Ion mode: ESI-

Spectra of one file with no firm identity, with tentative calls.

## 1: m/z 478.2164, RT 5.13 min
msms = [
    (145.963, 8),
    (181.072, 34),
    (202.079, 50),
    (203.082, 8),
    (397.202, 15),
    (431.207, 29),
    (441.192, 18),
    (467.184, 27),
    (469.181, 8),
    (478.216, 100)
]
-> Ion formula C25H33O9-; adduct and structure open. The selected precursor is its M+1 isotope peak.

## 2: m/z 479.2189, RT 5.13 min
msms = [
    (75.009, 7, "C2H3O3-"),
    (202.079, 9),
    (293.191, 5, "C21H25O-"),
    (294.194, 4),
    (295.198, 7),
    (357.197, 5, "C24H25N2O-"),
    (431.207, 8),
    (432.211, 10),
    (433.214, 100, "C26H29N2O4- loss of CH2O2"),
    (479.219, 11, "C27H31N2O6- precursor")
]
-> Best ion formula, uncertain: C27H31N2O6-.

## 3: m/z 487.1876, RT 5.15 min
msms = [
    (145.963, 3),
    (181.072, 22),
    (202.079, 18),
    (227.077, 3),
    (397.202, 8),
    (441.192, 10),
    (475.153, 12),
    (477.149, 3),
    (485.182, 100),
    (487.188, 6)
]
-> Best ion formula, uncertain: C28H27N2O6-. This scan alone may not settle the call. Much of the strong signal is not assigned to this ion.
